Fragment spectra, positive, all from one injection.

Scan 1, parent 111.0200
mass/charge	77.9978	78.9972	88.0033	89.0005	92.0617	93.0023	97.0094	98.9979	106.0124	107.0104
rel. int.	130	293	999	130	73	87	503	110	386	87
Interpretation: Best ion formula, uncertain: C2H8O3P+. A better scan would help confirm this. Some main peaks are unassigned, so the spectrum may be mixed. Observed at 525 s.

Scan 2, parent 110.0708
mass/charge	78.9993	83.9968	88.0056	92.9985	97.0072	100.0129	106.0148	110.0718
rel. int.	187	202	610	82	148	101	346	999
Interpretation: Composition C5H8N3+; not identified further. A better scan would help confirm this. Observed at 539 s.

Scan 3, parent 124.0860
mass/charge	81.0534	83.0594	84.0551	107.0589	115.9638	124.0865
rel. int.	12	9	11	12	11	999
annotation	-	C4H7N2+ (C2H3N lost)	C3H6N3+ (C3H4 lost)	C6H7N2+ (NH3 lost)	-	precursor
Interpretation: Best ion formula, uncertain: C6H10N3+. Observed at 499 s.

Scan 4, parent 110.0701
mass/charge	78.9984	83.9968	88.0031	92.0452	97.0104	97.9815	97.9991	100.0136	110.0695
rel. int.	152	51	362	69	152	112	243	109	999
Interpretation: C5H8N3+; most likely C5H7N3 as [M+H]+. No structure assigned. Observed at 530 s.

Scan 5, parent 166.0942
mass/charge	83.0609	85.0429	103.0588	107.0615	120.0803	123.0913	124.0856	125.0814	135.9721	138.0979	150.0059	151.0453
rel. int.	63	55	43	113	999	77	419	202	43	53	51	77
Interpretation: Low-mass fragments fit 83.0609 C4H7N2+. Observed at 567 s.

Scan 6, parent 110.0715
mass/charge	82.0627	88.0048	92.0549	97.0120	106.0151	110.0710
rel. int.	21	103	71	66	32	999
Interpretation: Best ion formula, uncertain: C5H8N3+. Observed at 538 s.

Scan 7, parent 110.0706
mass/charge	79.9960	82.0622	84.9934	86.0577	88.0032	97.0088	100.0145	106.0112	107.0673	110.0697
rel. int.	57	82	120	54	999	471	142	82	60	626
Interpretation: Composition C5H8N3+; not identified further. A better scan would help confirm this. Some main peaks are unassigned, so the spectrum may be mixed. Observed at 547 s.

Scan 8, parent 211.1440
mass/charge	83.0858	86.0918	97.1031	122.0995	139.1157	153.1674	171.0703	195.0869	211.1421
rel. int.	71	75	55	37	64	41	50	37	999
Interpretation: Best ion formula, uncertain: C11H19N2O2+. Observed at 550 s.

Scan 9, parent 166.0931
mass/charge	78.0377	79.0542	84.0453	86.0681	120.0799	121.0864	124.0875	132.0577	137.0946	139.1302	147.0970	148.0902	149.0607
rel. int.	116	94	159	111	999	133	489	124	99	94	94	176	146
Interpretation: No annotation. Observed at 535 s.

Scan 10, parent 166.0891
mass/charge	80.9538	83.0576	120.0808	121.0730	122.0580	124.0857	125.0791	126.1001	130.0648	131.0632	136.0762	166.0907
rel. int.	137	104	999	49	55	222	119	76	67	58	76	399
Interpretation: Unassigned. Observed at 496 s.

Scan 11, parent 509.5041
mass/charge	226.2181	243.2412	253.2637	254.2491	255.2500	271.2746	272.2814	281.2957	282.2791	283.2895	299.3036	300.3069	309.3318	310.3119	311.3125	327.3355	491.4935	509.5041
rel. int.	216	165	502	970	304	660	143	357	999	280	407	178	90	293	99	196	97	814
annotation	-	C14H31N2O+	C16H33N2+	-	-	C16H35N2O+	-	C18H37N2+	C18H36NO+	-	C18H39N2O+	-	-	-	-	C20H43N2O+	C32H63N2O+ (H2O lost)	precursor
Interpretation: [M+H]+ of C32H64N2O2; probably N-[2-(tetradecanoylamino)ethyl]hexadecanamide, CCCCCCCCCCCCCCCC(=O)NCCNC(=O)CCCCCCCCCCCCC or a near isomer. Likely class: Fatty Acyls. Observed at 560 s.
Candidates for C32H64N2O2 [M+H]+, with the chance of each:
N-[2-(tetradecanoylamino)ethyl]hexadecanamide, CCCCCCCCCCCCCCCC(=O)NCCNC(=O)CCCCCCCCCCCCC, p=0.73
other, p=0.27

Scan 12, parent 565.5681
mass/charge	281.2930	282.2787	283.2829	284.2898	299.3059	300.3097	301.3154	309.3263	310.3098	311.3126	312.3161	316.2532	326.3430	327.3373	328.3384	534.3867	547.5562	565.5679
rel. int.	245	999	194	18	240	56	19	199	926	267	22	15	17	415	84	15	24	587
annotation	C18H37N2+	C18H36NO+	-	-	C18H39N2O+	-	-	C20H41N2+	C20H40NO+	-	-	-	-	C20H43N2O+	-	-	-	precursor
Interpretation: [M+H]+ of C36H72N2O2; probably N-[2-(hexadecanoylamino)ethyl]octadecanamide, CCCCCCCCCCCCCCCCCC(=O)NCCNC(=O)CCCCCCCCCCCCCCC or a near isomer. Likely class: Fatty Acyls. Observed at 573 s.
Candidates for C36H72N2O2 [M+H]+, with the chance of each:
N-[2-(hexadecanoylamino)ethyl]octadecanamide, CCCCCCCCCCCCCCCCCC(=O)NCCNC(=O)CCCCCCCCCCCCCCC, p=0.73
other, p=0.27

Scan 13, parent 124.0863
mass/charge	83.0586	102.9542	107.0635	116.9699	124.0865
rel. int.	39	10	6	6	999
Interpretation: Composition C6H10N3+; not identified further. A better scan would help confirm this. Observed at 493 s.

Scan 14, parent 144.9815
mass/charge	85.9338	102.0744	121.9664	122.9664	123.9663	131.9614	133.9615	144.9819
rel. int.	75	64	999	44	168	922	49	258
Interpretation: Likely inorganic or metal-containing ion. Observed at 558 s.

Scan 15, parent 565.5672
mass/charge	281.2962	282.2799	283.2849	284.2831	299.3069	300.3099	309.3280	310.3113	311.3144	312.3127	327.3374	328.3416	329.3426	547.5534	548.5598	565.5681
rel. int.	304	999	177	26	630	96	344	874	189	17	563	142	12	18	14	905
annotation	-	C18H36NO+	-	-	-	-	-	C20H40NO+	-	-	C20H43N2O+	-	-	-	-	precursor
Interpretation: [M+H]+ of C36H72N2O2; probably N-[2-(hexadecanoylamino)ethyl]octadecanamide, CCCCCCCCCCCCCCCCCC(=O)NCCNC(=O)CCCCCCCCCCCCCCC or a near isomer. Observed at 574 s.
Candidates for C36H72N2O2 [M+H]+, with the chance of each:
N-[2-(hexadecanoylamino)ethyl]octadecanamide, CCCCCCCCCCCCCCCCCC(=O)NCCNC(=O)CCCCCCCCCCCCCCC, p=0.73
other, p=0.27

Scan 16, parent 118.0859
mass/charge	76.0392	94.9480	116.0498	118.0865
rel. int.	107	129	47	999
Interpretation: Composition C5H12NO2+; not identified further. Observed at 502 s.

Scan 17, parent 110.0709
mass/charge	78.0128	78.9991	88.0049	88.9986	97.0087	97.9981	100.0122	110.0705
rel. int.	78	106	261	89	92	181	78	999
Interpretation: Composition C5H8N3+; not identified further. A better scan would help confirm this. Observed at 532 s.

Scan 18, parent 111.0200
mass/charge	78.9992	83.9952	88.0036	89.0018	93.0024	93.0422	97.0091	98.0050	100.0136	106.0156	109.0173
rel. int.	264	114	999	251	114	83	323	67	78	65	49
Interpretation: Best ion formula, uncertain: C2H8O3P+. A better scan would help confirm this. Some main peaks are unassigned, so the spectrum may be mixed. Observed at 518 s.

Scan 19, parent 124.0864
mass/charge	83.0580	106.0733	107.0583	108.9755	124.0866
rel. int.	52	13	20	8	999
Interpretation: Composition C6H10N3+; not identified further. Observed at 492 s.

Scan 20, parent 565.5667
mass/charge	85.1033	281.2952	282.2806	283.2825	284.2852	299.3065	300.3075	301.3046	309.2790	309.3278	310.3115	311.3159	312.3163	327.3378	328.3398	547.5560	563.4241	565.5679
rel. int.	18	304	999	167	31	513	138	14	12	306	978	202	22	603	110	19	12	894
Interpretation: Composition C36H73N2O2+; not identified further. A better scan would help confirm this. Observed at 574 s.

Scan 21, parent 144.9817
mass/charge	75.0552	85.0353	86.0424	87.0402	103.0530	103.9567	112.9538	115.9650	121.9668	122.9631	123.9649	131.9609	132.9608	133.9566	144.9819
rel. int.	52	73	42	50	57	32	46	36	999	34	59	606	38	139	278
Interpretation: Likely inorganic or metal-containing ion. Observed at 559 s.

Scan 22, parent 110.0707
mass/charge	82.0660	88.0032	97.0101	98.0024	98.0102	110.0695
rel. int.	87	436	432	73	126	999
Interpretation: Best ion formula, uncertain: C5H8N3+. Observed at 545 s.

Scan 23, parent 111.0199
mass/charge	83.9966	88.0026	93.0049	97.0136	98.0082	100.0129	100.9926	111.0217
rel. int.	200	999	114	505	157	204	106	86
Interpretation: Best ion formula, uncertain: C2H8O3P+. A better scan would help confirm this. Some main peaks are unassigned, so the spectrum may be mixed. Observed at 523 s.

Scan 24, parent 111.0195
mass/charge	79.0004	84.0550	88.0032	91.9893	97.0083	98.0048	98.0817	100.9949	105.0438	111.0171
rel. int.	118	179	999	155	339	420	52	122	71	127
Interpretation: Best ion formula, uncertain: C2H8O3P+. A better scan would help confirm this. Some main peaks are unassigned, so the spectrum may be mixed. Observed at 535 s.

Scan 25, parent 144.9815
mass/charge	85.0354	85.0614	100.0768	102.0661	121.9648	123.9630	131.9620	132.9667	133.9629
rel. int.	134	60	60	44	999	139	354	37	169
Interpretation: Likely inorganic or metal-containing ion. Observed at 557 s.

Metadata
Species named by the depositors: Homo sapiens
MS platform: maXis
This injection: strain: Streptococcus salivarius SK126; method: C18 reverse phase, positive ESI, maXis Impact HD; extract: SPE, 100% methanol elution; material: culture supernatant; medium: reinforced clostridial medium; setting: aerobic
Study: HMP cultures full set
